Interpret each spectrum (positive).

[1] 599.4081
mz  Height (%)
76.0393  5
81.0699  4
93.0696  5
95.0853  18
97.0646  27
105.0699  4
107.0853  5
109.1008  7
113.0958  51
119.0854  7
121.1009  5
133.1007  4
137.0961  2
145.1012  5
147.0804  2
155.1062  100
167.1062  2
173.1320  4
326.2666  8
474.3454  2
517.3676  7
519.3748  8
Tentative composition C40H55O4+. Retention 673 s.
Annotated peaks: 517.3676 C35H49O3+ (C5H6O lost); 155.1062 C9H15O2+; 119.0854 C9H11+; 113.0958 C7H13O+; 109.1008 C8H13+; 107.0853 C8H11+; 97.0646 C6H9O+; 95.0853 C7H11+; 93.0696 C7H9+; 81.0699 C6H9+

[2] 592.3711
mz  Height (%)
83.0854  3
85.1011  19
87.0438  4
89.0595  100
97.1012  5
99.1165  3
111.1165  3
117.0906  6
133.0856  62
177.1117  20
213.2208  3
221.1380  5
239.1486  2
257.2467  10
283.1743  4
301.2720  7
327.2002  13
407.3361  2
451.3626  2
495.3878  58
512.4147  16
[M+NH4]+ of C26H54O11S; a weak lead is CCCCCCCCCCCCOCCOCCOCCOCCOCCOCCOCCOS(=O)(=O)O or something close to it. Class: Organic sulfuric acids and derivatives. Retention 674 s.
Structure candidates for C26H54O11S [M+NH4]+, most likely first: CCCCCCCCCCCCOCCOCCOCCOCCOCCOCCOCCOS(=O)(=O)O, p=57%; something else, p=43%
Annotated peaks: 495.3878 C26H55O8+ (H3NO3S lost); 327.2002 C14H31O8+; 301.2720 C18H37O3+; 257.2467 C16H33O2+; 221.1380 C10H21O5+; 177.1117 C8H17O4+; 117.0906 C6H13O2+; 97.1012 C7H13+; 89.0595 C4H9O2+; 85.1011 C6H13+

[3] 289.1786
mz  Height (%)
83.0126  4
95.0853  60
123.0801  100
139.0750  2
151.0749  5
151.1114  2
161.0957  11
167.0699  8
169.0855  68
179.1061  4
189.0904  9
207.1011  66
Tentative composition C18H25O3+. Retention 680 s.
Annotated peaks: 207.1011 C12H15O3+ (C6H10 lost); 189.0904 C12H13O2+; 179.1061 C11H15O2+; 169.0855 C9H13O3+; 167.0699 C9H11O3+; 161.0957 C11H13O+; 151.0749 C9H11O2+; 123.0801 C8H11O+; 95.0853 C7H11+; 83.0126 C4H3O2+

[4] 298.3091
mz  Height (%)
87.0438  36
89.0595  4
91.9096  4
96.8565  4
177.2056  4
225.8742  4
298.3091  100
Tentative composition C19H40NO+. This scan alone may not settle the call. Retention 684 s.

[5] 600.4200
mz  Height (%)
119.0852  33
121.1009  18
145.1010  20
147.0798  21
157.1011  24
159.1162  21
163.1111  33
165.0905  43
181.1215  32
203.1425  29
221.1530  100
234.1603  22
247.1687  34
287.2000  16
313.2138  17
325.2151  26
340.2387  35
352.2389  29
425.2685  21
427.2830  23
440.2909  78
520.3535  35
Fragments with one fitting formula: 163.1111 C11H15O+, 159.1162 C12H15+, 157.1011 C12H13+, 119.0852 C9H11+. Formula: undetermined. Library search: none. Retention 686 s.

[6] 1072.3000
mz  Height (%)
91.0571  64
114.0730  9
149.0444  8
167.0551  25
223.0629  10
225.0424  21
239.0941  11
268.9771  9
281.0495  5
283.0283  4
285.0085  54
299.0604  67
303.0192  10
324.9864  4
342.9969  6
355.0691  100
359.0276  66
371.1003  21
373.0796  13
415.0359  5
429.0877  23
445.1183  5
Reads as siloxane background ion. Retention 687 s.

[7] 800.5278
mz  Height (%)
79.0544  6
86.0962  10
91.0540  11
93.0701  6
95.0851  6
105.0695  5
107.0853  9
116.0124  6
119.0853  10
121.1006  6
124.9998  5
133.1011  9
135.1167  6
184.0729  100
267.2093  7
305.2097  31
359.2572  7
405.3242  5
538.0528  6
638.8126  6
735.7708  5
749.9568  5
Fragments with one fitting formula: 135.1167 C10H15+, 119.0853 C9H11+, 107.0853 C8H11+, 105.0695 C8H9+, 95.0851 C7H11+, 93.0701 C7H9+, 91.0540 C7H7+, 86.0962 C5H12N+, 79.0544 C6H7+. Formula: undetermined. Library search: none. Retention 688 s.

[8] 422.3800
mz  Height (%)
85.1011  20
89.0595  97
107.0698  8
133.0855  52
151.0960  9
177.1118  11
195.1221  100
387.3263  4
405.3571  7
Fragments with one fitting formula: 151.0960 C6H15O4+, 107.0698 C4H11O3+, 89.0595 C4H9O2+, 85.1011 C6H13+. Commonly read as 89.0595 (polyethylene glycol unit), though other structures fit. Formula: undetermined. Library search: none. Retention 690 s.
